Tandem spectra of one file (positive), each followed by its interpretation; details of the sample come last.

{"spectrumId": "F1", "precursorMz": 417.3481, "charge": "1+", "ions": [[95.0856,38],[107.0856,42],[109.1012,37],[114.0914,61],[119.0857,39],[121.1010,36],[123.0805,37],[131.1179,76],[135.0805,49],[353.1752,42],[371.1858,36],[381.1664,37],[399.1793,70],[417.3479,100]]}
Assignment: Ion formula probably C26H45N2O2+. Estimated probability 0.67. tR 6.9 min.
Peak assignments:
95.0856: C7H11+
107.0856: C8H11+
109.1012: C8H13+
114.0914: C6H12NO+
119.0857: C9H11+
123.0805: C8H11O+
131.1179: C6H15N2O+
135.0805: C9H11O+
417.3479: precursor

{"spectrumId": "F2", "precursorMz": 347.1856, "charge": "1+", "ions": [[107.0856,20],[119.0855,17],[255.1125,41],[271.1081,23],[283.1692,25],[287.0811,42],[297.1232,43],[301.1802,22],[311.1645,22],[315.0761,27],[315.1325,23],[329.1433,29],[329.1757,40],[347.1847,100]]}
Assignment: Ion formula probably C20H27O5+. Estimated probability 0.82. tR 7.0 min.
Peak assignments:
107.0856: C8H11+
119.0855: C9H11+
283.1692: C19H23O2+ (loss of CH2O2 + H2O)
301.1802: C19H25O3+ (loss of CH2O2)
311.1645: C20H23O3+ (loss of 2 H2O)
329.1757: C20H25O4+ (loss of H2O)
347.1847: precursor

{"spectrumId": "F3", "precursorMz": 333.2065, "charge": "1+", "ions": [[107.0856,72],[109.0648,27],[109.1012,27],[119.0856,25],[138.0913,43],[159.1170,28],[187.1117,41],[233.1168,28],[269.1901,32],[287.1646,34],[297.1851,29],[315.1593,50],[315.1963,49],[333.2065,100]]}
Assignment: Likely formula C20H28O4 ([M+H]+, ion C20H29O4+). Estimated probability 0.86. tR 6.9 min.
Peak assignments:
107.0856: C8H11+
109.0648: C7H9O+
109.1012: C8H13+
119.0856: C9H11+
159.1170: C12H15+
187.1117: C13H15O+
233.1168: C14H17O3+
269.1901: C19H25O+ (loss of CH2O2 + H2O)
287.1646: C18H23O3+ (loss of C2H6O)
297.1851: C20H25O2+ (loss of 2 H2O)
315.1963: C20H27O3+ (loss of H2O)
333.2065: precursor

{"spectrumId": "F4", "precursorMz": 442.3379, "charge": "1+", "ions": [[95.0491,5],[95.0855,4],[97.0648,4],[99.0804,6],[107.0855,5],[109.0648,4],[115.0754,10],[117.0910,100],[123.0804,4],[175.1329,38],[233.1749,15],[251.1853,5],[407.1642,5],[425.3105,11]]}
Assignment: [M+NH4]+ of C21H44O8; probably PPG (7), CC(O)COC(C)COC(C)COC(C)COC(C)COC(C)COC(C)CO or a near isomer. Class: Organooxygen compounds. Estimated probability 0.78. tR 7.1 min.
Peak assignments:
95.0491: C6H7O+
95.0855: C7H11+
99.0804: C6H11O+
107.0855: C8H11+
109.0648: C7H9O+
115.0754: C6H11O2+
117.0910: C6H13O2+
123.0804: C8H11O+
175.1329: C9H19O3+
233.1749: C12H25O4+
251.1853: C12H27O5+
425.3105: C21H45O8+ (loss of NH3)
Structure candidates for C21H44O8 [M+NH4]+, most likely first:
0.43 PPG (7), CC(O)COC(C)COC(C)COC(C)COC(C)COC(C)COC(C)CO
0.10 OCCCOCCCOCCCOCCCOCCCOCCCOCCCO
0.07 CC(O)COCC(C)OCC(C)OCC(C)OCC(C)OCC(C)OCC(C)O
0.40 none of these

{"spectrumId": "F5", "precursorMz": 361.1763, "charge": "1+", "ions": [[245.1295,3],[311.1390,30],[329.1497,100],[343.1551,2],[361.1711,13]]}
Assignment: Likely formula C19H24N2O5 ([M+H]+, ion C19H25N2O5+). Estimated probability 0.76. tR 7.0 min.
Peak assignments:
311.1390: C18H19N2O3+ (loss of CH6O2)
329.1497: C18H21N2O4+ (loss of CH4O)

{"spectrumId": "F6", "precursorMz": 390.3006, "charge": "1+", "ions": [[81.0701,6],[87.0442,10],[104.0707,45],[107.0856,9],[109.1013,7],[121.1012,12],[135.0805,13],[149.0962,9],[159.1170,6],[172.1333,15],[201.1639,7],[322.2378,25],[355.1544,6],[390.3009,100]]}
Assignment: Likely formula C24H39NO3 ([M+H]+, ion C24H40NO3+). Estimated probability 0.75. tR 7.1 min.
Peak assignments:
81.0701: C6H9+
87.0442: C4H7O2+
104.0707: C4H10NO2+
107.0856: C8H11+
109.1013: C8H13+
135.0805: C9H11O+
149.0962: C10H13O+
159.1170: C12H15+
172.1333: C9H18NO2+
201.1639: C15H21+
322.2378: C19H32NO3+ (loss of C5H8)
390.3009: precursor

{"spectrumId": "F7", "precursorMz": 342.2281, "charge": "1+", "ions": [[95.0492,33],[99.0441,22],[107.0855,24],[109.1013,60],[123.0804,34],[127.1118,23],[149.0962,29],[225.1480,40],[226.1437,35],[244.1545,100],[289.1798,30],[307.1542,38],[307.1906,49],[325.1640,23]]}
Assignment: Ion formula probably C18H32NO5+. Estimated probability 0.81. tR 7.0 min.
Peak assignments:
95.0492: C6H7O+
99.0441: C5H7O2+
107.0855: C8H11+
109.1013: C8H13+
123.0804: C8H11O+
127.1118: C8H15O+
149.0962: C10H13O+
225.1480: C13H21O3+
226.1437: C12H20NO3+
244.1545: C12H22NO4+ (loss of C6H10O)
289.1798: C18H25O3+ (loss of 2 H2O + NH3)
307.1906: C18H27O4+ (loss of H2O + NH3)

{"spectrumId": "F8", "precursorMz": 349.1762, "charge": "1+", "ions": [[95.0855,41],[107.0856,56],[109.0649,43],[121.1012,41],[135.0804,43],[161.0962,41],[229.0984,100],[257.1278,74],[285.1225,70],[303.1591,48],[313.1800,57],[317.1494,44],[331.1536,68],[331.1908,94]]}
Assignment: Likely formula C18H24N2O5 ([M+H]+, ion C18H25N2O5+). A better scan would help confirm this. Estimated probability 0.84. tR 7.1 min.
Peak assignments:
95.0855: C7H11+
107.0856: C8H11+
109.0649: C7H9O+
135.0804: C9H11O+
161.0962: C11H13O+
257.1278: C15H17N2O2+ (loss of C3H8O3)
285.1225: C16H17N2O3+ (loss of C2H8O2)
317.1494: C17H21N2O4+ (loss of CH4O)

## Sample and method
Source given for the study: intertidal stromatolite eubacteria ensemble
Mass spectrometer: Q Exactive
Material: pool water (dissolved organic matter)
Method: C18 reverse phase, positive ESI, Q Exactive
Setting: stromatolite barrage pool
Extract: methanol (100%)
Site: S8
Title: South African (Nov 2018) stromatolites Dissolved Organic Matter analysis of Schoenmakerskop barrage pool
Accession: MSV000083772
